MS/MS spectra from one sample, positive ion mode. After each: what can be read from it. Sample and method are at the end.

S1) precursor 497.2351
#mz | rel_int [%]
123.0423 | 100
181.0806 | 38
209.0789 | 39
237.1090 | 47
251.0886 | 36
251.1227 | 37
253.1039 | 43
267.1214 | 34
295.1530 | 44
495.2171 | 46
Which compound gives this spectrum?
C23H38NaO10+; most likely C23H38O10 as [M+Na]+. No structure assigned. A better scan would help confirm this. Estimated probability 0.78. Observed at 11.0 min.
Annotated peaks: 295.1530 C14H24NaO5+; 267.1214 C12H20NaO5+; 251.0886 C11H16NaO5+; 209.0789 C9H14NaO4+; 123.0423 C5H8NaO2+

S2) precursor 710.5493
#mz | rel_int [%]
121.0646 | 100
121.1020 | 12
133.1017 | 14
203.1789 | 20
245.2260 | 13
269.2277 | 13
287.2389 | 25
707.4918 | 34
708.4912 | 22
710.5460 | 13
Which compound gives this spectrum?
Small ions: 133.1017 C10H13+, 121.0646 C8H9O+. Observed at 11.2 min.

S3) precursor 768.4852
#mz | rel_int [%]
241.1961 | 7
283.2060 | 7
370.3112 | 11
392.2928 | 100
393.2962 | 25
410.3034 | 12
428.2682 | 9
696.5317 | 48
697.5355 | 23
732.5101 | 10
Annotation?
Mass differences fit HCl to 732.5101. Observed at 11.3 min.

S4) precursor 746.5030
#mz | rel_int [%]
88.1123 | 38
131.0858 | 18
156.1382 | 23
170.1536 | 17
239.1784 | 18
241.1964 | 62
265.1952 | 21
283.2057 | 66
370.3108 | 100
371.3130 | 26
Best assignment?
Small ions: 156.1382 C9H18NO+, 131.0858 C10H11+, 88.1123 C5H14N+. Observed at 11.3 min.

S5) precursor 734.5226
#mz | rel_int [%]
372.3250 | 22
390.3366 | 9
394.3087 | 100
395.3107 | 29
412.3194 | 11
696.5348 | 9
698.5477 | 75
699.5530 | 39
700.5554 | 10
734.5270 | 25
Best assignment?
Mass differences fit HCl to 698.5477. Observed at 11.3 min.

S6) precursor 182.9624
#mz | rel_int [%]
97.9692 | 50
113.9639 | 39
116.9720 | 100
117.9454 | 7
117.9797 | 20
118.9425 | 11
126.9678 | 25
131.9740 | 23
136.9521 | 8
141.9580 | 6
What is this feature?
Reads as inorganic or metal-containing ion. Estimated probability 0.80. Observed at 12.4 min.

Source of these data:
Instrument: maXis
Run type: standard
Material: synthetic N-acyl amide mixture from C20:4 fatty acid
Method: LC-MS/MS positive mode, maXis Q-ToF
Dataset: Synthetic mixtures of acyl amides
Tags: acyl amides, lipid
